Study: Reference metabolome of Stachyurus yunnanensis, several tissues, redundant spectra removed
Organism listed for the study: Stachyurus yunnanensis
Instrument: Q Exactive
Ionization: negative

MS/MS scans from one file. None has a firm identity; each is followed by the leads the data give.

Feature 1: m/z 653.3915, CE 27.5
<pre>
• 59.0138; 1.000 C2H3O2-
• 61.9884; 0.046
• 71.0138; 0.080 C3H3O2-
• 89.0245; 0.108 C3H5O3-
• 101.0245; 0.048 C4H5O3-
• 113.0247; 0.046 C5H5O3-
• 119.0349; 0.042 C4H7O4-
• 179.0563; 0.062 C6H11O6-
• 593.3688; 0.128 C33H53O9-
</pre>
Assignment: Best ion formula, uncertain: C35H57O11-. Likely class: Steroids and steroid derivatives.

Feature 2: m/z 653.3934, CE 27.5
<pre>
• 59.0139; 1.000 C2H3O2-
• 61.9884; 0.111
• 71.0139; 0.104 C3H3O2-
• 85.0297; 0.045 C4H5O2-
• 89.0247; 0.044 C3H5O3-
• 101.0246; 0.057 C4H5O3-
• 113.0247; 0.056 C5H5O3-
• 125.0247; 0.059 C6H5O3-
• 593.3699; 0.226 C33H53O9-
• 611.3817; 0.054 C33H55O10-
</pre>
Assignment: Best ion formula, uncertain: C35H57O11-. Likely class: Steroids and steroid derivatives.

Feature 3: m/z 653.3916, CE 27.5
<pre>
• 59.0139; 1.000 C2H3O2-
• 61.9883; 0.213
• 71.0139; 0.109 C3H3O2-
• 85.0295; 0.054 C4H5O2-
• 101.0244; 0.051 C4H5O3-
• 113.0246; 0.062 C5H5O3-
• 593.3699; 0.219 C33H53O9-
• 611.3804; 0.179 C33H55O10-
• 653.3989; 0.069 C35H57O11- precursor
</pre>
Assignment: Best ion formula, uncertain: C35H57O11-. Likely class: Steroids and steroid derivatives.

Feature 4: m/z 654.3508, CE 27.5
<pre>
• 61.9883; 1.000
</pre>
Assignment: Tentative formulas, best first: C33H52NO12- (score 0.39, explains 75%).

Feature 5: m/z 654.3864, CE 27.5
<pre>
• 50.0613; 0.115
• 59.0138; 1.000 C2H3O2-
• 61.9882; 0.559
• 71.0138; 0.324 C3H3O2-
• 82.9545; 0.122
• 89.0244; 0.292 C3H5O3-
• 96.9602; 0.225
• 101.0242; 0.207 C4H5O3-
• 107.0140; 0.165
• 113.0244; 0.216 C5H5O3-
• 125.0246; 0.320 C6H5O3-
• 151.0032; 0.169
• 169.0142; 0.153 C7H5O5-
• 229.9934; 0.149
• 317.2513; 0.145
• 361.7947; 0.145
• 522.4172; 0.136 C31H56NO5-
• 594.3536; 0.140
• 611.3813; 0.154 C33H55O10-
</pre>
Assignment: Best ion formula, uncertain: C34H56NO11-.

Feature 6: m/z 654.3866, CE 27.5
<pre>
• 59.0138; 1.000 C2H3O2-
• 60.0172; 0.078
• 61.0154; 0.057
• 61.9883; 0.336
• 71.0139; 0.509 C3H3O2-
• 82.9542; 0.074
• 83.0141; 0.062 C4H3O2-
• 84.9511; 0.391
• 85.0297; 0.225 C4H5O2-
• 89.0248; 0.246 C3H5O3-
• 96.9605; 0.088
• 101.0245; 0.404 C4H5O3-
• 113.0244; 0.154 C5H5O3-
• 119.0353; 0.146 C4H7O4-
• 125.0246; 0.248 C6H5O3-
• 161.0458; 0.172 C6H9O5-
• 169.0142; 0.196 C7H5O5-
• 179.0564; 0.130 C6H11O6-
• 179.0716; 0.065 C10H11O3-
• 274.3391; 0.066
• 492.3411; 0.168
• 501.3981; 0.074
• 509.2927; 0.074 C31H41O6-
• 568.2458; 0.067
• 594.3738; 0.201
• 611.3762; 0.383
• 619.2045; 0.237
• 636.3820; 0.183
</pre>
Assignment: Best ion formula, uncertain: C34H56NO11-.

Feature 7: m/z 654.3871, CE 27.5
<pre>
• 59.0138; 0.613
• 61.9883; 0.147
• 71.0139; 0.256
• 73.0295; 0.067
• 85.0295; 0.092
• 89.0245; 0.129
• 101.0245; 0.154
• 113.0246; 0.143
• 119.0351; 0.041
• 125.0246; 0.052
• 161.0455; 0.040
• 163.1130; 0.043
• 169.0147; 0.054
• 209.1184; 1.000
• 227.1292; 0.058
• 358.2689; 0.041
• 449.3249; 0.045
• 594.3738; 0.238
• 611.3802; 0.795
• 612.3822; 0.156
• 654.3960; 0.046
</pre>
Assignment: By mass alone: 125.0246 C6H5O3-, 113.0246 C5H5O3-, 101.0245 C4H5O3-, 89.0245 C3H5O3-, 85.0295 C4H5O2-, 73.0295 C3H5O2-, 71.0139 C3H3O2-, 59.0138 C2H3O2-.

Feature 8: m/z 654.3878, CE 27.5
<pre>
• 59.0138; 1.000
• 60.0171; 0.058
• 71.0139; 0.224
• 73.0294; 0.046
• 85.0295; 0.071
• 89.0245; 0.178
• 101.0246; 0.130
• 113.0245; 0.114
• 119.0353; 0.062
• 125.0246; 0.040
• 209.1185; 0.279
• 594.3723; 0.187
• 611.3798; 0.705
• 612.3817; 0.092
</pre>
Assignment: By mass alone: 119.0353 C4H7O4-, 113.0245 C5H5O3-, 101.0246 C4H5O3-, 89.0245 C3H5O3-, 85.0295 C4H5O2-, 71.0139 C3H3O2-, 59.0138 C2H3O2-. Possible markers: 89.0245 (lactate). Tentative formulas, best first: C34H56NO11- (score 0.18, explains 84%).

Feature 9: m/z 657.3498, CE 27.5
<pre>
• 59.0139; 0.040 C2H3O2-
• 83.0503; 0.045 C5H7O-
• 183.1394; 0.064 C11H19O2-
• 209.1185; 0.980 C12H17O3-
• 211.1342; 1.000 C12H19O3-
• 227.1290; 0.145 C12H19O4-
• 253.0929; 0.091 C9H17O8-
</pre>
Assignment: C33H53O13-; most likely C33H54O13 as [M-H]-. No structure assigned.

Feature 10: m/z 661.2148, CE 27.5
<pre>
• 59.0139; 0.177 C2H3O2-
• 71.0139; 0.103 C3H3O2-
• 79.0191; 0.030 C5H3O-
• 89.0246; 0.104 C3H5O3-
• 95.0141; 0.040 C5H3O2-
• 107.0142; 0.120
• 111.0091; 0.029 C5H3O3-
• 121.0298; 0.047 C7H5O2-
• 123.0091; 0.313
• 124.0169; 0.200 C6H4O3-•
• 125.0247; 0.455 C6H5O3-
• 139.0042; 0.062
• 140.0119; 0.076 C6H4O4-•
• 141.0196; 0.042 C6H5O4-
• 149.0459; 0.037 C5H9O5-
• 151.0038; 0.205
• 162.0326; 0.187 C9H6O3-•
• 166.0636; 0.087 C9H10O3-•
• 166.9986; 0.028
• 168.0068; 0.140 C7H4O5-•
• 169.0145; 0.665 C7H5O5-
• 177.0558; 0.144 C10H9O3-
• 183.0300; 0.035 C8H7O5-
• 195.0663; 0.049 C10H11O4-
• 211.0256; 0.050 C9H7O6-
• 241.0362; 0.045 C10H9O7-
• 301.0562; 0.088 C12H13O9-
• 462.1176; 0.254 C22H22O11-•
• 509.1294; 0.065 C23H25O13-
• 661.2168; 1.000 C32H37O15- precursor
</pre>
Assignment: Best ion formula, uncertain: C32H37O15-.

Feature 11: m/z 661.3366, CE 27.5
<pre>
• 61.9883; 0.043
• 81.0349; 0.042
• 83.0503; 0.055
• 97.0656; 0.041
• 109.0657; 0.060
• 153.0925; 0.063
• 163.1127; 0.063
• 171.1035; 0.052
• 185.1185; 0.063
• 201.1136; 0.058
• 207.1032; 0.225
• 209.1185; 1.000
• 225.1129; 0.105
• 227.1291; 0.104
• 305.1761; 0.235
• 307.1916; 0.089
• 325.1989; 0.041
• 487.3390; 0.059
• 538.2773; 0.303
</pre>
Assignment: By mass alone: 171.1035 C9H15O3-, 153.0925 C9H13O2-, 83.0503 C5H7O-.

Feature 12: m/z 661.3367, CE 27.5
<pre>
• 59.0137; 0.035 C2H3O2-
• 71.0137; 0.024 C3H3O2-
• 90.8658; 0.008
• 113.0242; 0.012 C5H5O3-
• 119.0345; 0.010 C4H7O4-
• 123.0087; 0.010
• 125.0243; 0.020 C6H5O3-
• 169.0148; 0.026 C7H5O5-
• 300.9975; 0.011 C8H10ClO10-
• 463.3041; 0.010
• 495.2207; 0.009
• 527.5639; 0.008
• 617.2569; 0.009
• 625.3599; 0.186 C33H53O11-
• 626.3666; 0.020 C33H54O11-•
• 661.3362; 1.000 C33H54ClO11- precursor
</pre>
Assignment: Best ion formula, uncertain: C33H54ClO11-.

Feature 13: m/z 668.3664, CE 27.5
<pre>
• 59.0139; 1.000 C2H3O2-
• 61.9883; 0.059
• 71.0139; 0.430 C3H3O2-
• 73.0295; 0.053 C3H5O2-
• 85.0296; 0.111 C4H5O2-
• 89.0245; 0.410 C3H5O3-
• 95.0141; 0.068 C5H3O2-
• 101.0246; 0.214 C4H5O3-
• 113.0248; 0.187 C5H5O3-
• 119.0352; 0.193 C4H7O4-
• 161.0459; 0.051 C6H9O5-
• 179.0564; 0.132 C6H11O6-
• 213.1495; 0.042 C12H21O3-
• 445.2953; 0.051 C27H41O5-
• 607.3517; 0.059 C33H51O10-
• 608.3525; 0.211
• 609.3665; 0.087 C33H53O10-
• 625.3597; 0.856 C33H53O11-
• 626.3638; 0.155
</pre>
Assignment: Best ion formula, uncertain: C34H54NO12-.

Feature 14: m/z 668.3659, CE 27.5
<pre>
• 59.0138; 0.242 C2H3O2-
• 71.0139; 0.178 C3H3O2-
• 83.0503; 0.140 C5H7O-
• 89.0245; 0.187 C3H5O3-
• 96.9603; 0.040
• 101.0244; 0.094 C4H5O3-
• 113.0246; 0.071 C5H5O3-
• 119.0353; 0.074 C4H7O4-
• 125.0244; 0.042 C6H5O3-
• 159.1026; 0.116 C8H15O3-
• 179.0564; 0.049 C6H11O6-
• 465.2505; 0.068 C25H37O8-
• 625.3599; 1.000 C33H53O11-
• 626.3598; 0.081
</pre>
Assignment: Best ion formula, uncertain: C34H54NO12-.

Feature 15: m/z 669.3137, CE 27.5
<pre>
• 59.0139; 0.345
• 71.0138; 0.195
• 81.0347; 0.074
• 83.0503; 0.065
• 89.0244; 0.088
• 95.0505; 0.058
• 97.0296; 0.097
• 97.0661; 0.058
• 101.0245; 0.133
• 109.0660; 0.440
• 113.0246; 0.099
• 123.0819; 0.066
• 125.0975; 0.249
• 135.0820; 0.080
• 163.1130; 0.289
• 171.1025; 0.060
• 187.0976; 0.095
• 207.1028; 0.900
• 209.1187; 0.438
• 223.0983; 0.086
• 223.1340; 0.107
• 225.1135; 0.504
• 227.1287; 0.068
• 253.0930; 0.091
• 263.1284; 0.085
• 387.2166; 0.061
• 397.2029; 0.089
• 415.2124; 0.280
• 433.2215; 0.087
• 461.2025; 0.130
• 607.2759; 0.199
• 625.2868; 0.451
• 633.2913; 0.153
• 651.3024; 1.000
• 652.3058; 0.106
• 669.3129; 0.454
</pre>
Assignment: Losses from the precursor: H2O to 651.3024. Tentative formulas, best first: C33H49O14- (score 0.85, explains 97%); C34H45N4O10- (score 0.10, explains 97%). If right, neutral C33H50O14, [M-H]-. Assuming C33H49O14-: fragment formulas: 651.3024 C33H47O13-, 633.2913 C33H45O12-, 625.2868 C31H45O13-, 607.2759 C31H43O12-, 461.2025 C21H33O11-, 415.2124 C24H31O6-, 397.2029 C24H29O5-, 387.2166 C23H31O5-, 263.1284 C15H19O4-, 253.0930 C9H17O8-, 227.1287 C12H19O4-, 225.1135 C12H17O4-, 223.1340 C13H19O3-, 223.0983 C12H15O4-, 209.1187 C12H17O3-, 207.1028 C12H15O3-, 187.0976 C9H15O4-, 171.1025 C9H15O3-, 163.1130 C11H15O-, 135.0820 C9H11O-, 125.0975 C8H13O-, 123.0819 C8H11O-, 113.0246 C5H5O3-, 109.0660 C7H9O-, 101.0245 C4H5O3-, 97.0661 C6H9O-, 97.0296 C5H5O2-, 95.0505 C6H7O-, 89.0244 C3H5O3-, 83.0503 C5H7O-, 81.0347 C5H5O-, 71.0138 C3H3O2-, 59.0139 C2H3O2-.
